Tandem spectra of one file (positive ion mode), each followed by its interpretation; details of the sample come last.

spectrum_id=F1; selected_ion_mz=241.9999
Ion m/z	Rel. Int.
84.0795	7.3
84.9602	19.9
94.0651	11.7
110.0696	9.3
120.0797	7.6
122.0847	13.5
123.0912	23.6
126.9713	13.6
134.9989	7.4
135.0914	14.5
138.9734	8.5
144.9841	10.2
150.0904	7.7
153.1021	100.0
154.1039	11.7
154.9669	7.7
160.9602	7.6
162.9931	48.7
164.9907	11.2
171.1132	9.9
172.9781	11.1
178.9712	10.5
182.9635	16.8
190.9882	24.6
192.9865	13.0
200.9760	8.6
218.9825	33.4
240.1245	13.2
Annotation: Likely inorganic or metal-containing ion. A better scan would help confirm this. Observed at 13 s.

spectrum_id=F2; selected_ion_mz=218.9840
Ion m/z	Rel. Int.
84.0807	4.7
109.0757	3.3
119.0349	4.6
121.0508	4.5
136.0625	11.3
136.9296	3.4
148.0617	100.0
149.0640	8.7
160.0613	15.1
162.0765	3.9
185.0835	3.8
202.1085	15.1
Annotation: Likely inorganic or metal-containing ion. A better scan would help confirm this. Observed at 13 s.

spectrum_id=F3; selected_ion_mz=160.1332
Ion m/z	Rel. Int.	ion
59.0501	2.2
60.0824	6.7
70.0653	3.0	C4H8N+ (C4H10O2 lost)
83.0490	22.4	C5H7O+ (C3H11NO lost)
84.0526	2.1
84.0796	4.5
85.0145	1.8
86.0962	20.6	C5H12N+ (C3H6O2 lost)
94.0528	2.3
96.0799	1.9
100.0672	1.9
101.0596	58.5	C5H9O2+ (C3H9N lost)
102.0629	6.2
110.0718	1.8
120.0814	2.1
124.0768	7.2
125.0592	4.4
142.1205	1.8
156.9721	2.3
158.1169	2.3
160.1333	100.0	C8H18NO2+ precursor
Annotation: The ion is C8H18NO2+. A better scan would help confirm this. Observed at 14 s.

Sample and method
Source: Homo sapiens
MS platform: maXis
Preparation in this study: Fecal extracts analysed by C18 reversed-phase UHPLC with positive-mode LC-MS/MS on a Bruker maXis Impact.
Treatment: baseline before ketone supplementation
Method: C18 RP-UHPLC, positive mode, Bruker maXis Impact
Time: baseline
Material: feces
Project: OSU - STAK - Human Fecal Samples - Ketone Supplementation
Accession: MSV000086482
